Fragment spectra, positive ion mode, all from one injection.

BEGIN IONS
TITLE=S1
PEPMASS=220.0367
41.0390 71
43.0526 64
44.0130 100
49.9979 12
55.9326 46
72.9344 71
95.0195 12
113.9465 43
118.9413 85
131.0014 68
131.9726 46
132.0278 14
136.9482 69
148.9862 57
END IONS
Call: Likely inorganic or metal-containing ion. This scan alone may not settle the call. Estimated probability 0.78. Eluted at 1592 s. Energy setting: 20.

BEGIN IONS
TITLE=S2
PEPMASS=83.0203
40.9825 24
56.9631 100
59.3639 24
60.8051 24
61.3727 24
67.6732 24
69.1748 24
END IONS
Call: Ion formula probably CH4N2NaO+. Another ion of the same compound would help confirm this. Some main peaks are unassigned, so the spectrum may be mixed. Eluted at 1592 s. Energy setting: 20.

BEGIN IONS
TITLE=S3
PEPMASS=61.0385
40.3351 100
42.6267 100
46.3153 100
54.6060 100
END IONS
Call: Ion formula CH5N2O+; adduct and structure open. This scan alone may not settle the call. Some main peaks are unassigned, so the spectrum may be mixed. Eluted at 1592 s. Energy setting: 20.

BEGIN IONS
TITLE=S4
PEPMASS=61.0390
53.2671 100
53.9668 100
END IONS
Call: Ion formula CH5N2O+; adduct and structure open. This scan alone may not settle the call. Some main peaks are unassigned, so the spectrum may be mixed. Eluted at 1593 s. Energy setting: 20.

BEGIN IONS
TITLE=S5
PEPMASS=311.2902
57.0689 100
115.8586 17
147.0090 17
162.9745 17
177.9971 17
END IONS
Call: Ion formula probably C20H39O2+. Estimated probability 0.60. Eluted at 1593 s. Energy setting: 20.
Candidates for C20H38O2 [M+H]+, with the chance of each: oleyl acetate, CCCCCCCCC=CCCCCCCCCOC(C)=O (14%); none of these (86%)

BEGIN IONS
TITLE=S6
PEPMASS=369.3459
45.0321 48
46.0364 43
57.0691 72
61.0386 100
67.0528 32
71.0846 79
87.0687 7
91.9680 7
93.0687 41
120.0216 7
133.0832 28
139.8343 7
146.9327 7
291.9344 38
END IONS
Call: Low-mass fragments fit 71.0846 C5H11+, 57.0691 C4H9+, 45.0321 C2H5O+. Tentative formulas, best first: C22H45N2O2+ 0.66. Top candidate: [M+H]+ of C22H44N2O2. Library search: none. Eluted at 1596 s. Energy setting: 20.

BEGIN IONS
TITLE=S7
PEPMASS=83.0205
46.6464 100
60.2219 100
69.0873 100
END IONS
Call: Ion formula CH4N2NaO+; adduct and structure open. Another ion of the same compound would help confirm this. Some main peaks are unassigned, so the spectrum may be mixed. Eluted at 1597 s. Energy setting: 20.

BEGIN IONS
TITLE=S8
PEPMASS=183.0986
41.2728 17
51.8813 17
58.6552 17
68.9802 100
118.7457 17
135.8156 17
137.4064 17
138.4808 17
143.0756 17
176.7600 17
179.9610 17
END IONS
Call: Ion formula probably C6H11N6O+. This scan alone may not settle the call. Some main peaks are unassigned, so the spectrum may be mixed. Eluted at 1598 s. Energy setting: 20.

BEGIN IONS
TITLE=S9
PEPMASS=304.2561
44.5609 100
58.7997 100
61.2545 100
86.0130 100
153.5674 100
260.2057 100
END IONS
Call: Ion formula probably C18H35NNaO+. Another ion of the same compound would help confirm this. Some main peaks are unassigned, so the spectrum may be mixed. The spectrum may be mixed. Eluted at 1599 s. Energy setting: 20.

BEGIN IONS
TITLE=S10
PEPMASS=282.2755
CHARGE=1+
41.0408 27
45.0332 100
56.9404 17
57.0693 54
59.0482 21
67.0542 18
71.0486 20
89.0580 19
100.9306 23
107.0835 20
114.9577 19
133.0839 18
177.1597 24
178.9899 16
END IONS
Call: Ion formula C18H36NO+; adduct and structure open. This scan alone may not settle the call. Estimated probability 0.92. Eluted at 1599 s. Energy setting: 20.

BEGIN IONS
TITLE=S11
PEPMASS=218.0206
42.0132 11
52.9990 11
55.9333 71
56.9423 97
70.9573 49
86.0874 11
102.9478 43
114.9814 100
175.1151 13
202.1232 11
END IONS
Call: Likely inorganic or metal-containing ion. Estimated probability 0.65. Eluted at 1599 s. Energy setting: 20.

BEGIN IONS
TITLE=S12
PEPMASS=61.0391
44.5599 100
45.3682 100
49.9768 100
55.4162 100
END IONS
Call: Ion formula CH5N2O+; adduct and structure open. This scan alone may not settle the call. Some main peaks are unassigned, so the spectrum may be mixed. Eluted at 1600 s. Energy setting: 20.

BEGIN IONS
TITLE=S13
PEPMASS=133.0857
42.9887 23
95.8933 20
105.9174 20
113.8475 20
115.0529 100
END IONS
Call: Ion formula probably C6H13O3+. Some main peaks are unassigned, so the spectrum may be mixed. Eluted at 1600 s. Energy setting: 20.

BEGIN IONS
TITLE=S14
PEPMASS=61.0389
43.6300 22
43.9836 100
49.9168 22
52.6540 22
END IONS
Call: Ion formula CH5N2O+; adduct and structure open. Some main peaks are unassigned, so the spectrum may be mixed. Eluted at 1602 s. Energy setting: 20.

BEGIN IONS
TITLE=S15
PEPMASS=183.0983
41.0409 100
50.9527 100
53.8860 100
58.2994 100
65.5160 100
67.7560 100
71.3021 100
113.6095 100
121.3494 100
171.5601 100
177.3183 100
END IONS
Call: Ion formula probably C6H11N6O+. This scan alone may not settle the call. Some main peaks are unassigned, so the spectrum may be mixed. Eluted at 1602 s. Energy setting: 20.

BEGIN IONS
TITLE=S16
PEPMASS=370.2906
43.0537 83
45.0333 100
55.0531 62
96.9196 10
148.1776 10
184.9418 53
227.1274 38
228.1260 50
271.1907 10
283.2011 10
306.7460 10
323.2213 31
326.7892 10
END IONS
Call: Low-mass fragments fit 55.0531 C4H7+, 45.0333 C2H5O+, 43.0537 C3H7+. Tentative formulas, best first: C21H40NO4+ 0.36. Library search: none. Eluted at 1602 s. Energy setting: 20.

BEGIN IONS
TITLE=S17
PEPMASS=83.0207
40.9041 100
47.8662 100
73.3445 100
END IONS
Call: Ion formula CH4N2NaO+; adduct and structure open. Another ion of the same compound would help confirm this. Some main peaks are unassigned, so the spectrum may be mixed. Eluted at 1602 s. Energy setting: 20.

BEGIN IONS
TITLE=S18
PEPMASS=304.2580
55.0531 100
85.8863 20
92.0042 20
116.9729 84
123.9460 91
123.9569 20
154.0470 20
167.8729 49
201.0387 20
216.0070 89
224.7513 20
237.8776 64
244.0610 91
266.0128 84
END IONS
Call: Ion formula probably C18H35NNaO+. Another ion of the same compound would help confirm this. Some main peaks are unassigned, so the spectrum may be mixed. Eluted at 1605 s. Energy setting: 20.

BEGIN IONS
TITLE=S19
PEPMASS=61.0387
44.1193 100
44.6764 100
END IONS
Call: Ion formula CH5N2O+; adduct and structure open. This scan alone may not settle the call. Some main peaks are unassigned, so the spectrum may be mixed. Eluted at 1607 s. Energy setting: 20.

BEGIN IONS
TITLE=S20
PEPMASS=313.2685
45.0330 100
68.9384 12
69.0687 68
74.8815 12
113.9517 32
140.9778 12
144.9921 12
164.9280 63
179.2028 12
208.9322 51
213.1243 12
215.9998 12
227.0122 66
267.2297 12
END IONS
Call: Neutral losses: C2H6O to 267.2297. Ion formula probably C19H37O3+. This scan alone may not settle the call. Some main peaks are unassigned, so the spectrum may be mixed. Eluted at 1607 s. Energy setting: 20.

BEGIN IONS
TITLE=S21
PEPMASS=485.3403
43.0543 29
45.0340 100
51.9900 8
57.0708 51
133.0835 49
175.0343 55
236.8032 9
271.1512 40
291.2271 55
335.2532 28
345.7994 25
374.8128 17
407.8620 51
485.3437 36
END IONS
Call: Low-mass fragments fit 57.0708 C4H9+, 45.0340 C2H5O+, 43.0543 C3H7+. Tentative formulas, best first: C25H50NaO7+ 0.13. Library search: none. Eluted at 1607 s. Energy setting: 20.

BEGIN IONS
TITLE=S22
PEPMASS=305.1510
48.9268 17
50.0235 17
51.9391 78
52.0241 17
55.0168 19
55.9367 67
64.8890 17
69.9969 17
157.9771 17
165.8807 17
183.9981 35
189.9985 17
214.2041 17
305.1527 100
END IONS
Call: Ion formula probably C16H26NaO2S+. Another ion of the same compound would help confirm this. Some main peaks are unassigned, so the spectrum may be mixed. The spectrum may be mixed. Eluted at 1607 s. Energy setting: 20.

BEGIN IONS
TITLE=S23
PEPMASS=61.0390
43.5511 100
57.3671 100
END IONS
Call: Ion formula CH5N2O+; adduct and structure open. This scan alone may not settle the call. Some main peaks are unassigned, so the spectrum may be mixed. Eluted at 1608 s. Energy setting: 20.

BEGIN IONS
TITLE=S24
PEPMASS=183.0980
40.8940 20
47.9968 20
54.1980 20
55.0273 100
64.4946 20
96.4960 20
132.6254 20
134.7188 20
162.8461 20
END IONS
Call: [M+H]+ of C6H10N6O, probably dacarbazine, CN(C)N=Nc1[nH]cnc1C(N)=O. Some main peaks are unassigned, so the spectrum may be mixed. Eluted at 1608 s. Energy setting: 20.

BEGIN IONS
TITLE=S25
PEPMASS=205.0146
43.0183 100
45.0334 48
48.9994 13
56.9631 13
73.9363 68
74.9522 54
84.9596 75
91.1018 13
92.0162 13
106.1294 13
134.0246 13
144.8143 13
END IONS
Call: Low-mass fragments fit 45.0334 C2H5O+, 43.0183 C2H3O+. Formula: undetermined. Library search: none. Eluted at 1611 s. Energy setting: 20.

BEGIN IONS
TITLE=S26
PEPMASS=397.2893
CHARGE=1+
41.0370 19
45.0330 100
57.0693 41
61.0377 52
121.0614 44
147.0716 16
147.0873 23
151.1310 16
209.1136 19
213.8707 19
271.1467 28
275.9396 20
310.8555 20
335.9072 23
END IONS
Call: Ion formula probably C23H41O5+. This scan alone may not settle the call. Some main peaks are unassigned, so the spectrum may be mixed. Eluted at 1611 s. Energy setting: 20.

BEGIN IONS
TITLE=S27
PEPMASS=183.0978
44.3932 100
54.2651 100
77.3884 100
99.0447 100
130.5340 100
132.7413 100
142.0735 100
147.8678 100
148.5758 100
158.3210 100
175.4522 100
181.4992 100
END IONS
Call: Ion formula probably C6H11N6O+. This scan alone may not settle the call. Some main peaks are unassigned, so the spectrum may be mixed. Eluted at 1611 s. Energy setting: 20.

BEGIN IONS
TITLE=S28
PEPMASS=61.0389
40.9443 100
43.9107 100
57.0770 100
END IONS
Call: Ion formula probably CH5N2O+. Eluted at 1612 s. Energy setting: 20.

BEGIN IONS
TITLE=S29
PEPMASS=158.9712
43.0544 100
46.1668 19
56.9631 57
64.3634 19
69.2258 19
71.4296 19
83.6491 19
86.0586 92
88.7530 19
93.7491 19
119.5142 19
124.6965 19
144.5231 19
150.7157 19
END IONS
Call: Likely inorganic or metal-containing ion. This scan alone may not settle the call. Estimated probability 0.78. Eluted at 1612 s. Energy setting: 20.

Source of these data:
Sample origin: Homo sapiens
Mass spectrometer: Bruker TIMS tof MS
Study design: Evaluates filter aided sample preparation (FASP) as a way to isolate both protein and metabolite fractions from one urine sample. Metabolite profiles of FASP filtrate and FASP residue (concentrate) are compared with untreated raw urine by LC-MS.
Run details: extract: untreated raw urine; material: urine; sample source: Urine; factor: Metabolite peak Area; chromatography: Reversed phase; Bruker Intensity Solo 1.8 C18-2 (2.1 × 100 mm 1.8 μm 90 Å)
Project: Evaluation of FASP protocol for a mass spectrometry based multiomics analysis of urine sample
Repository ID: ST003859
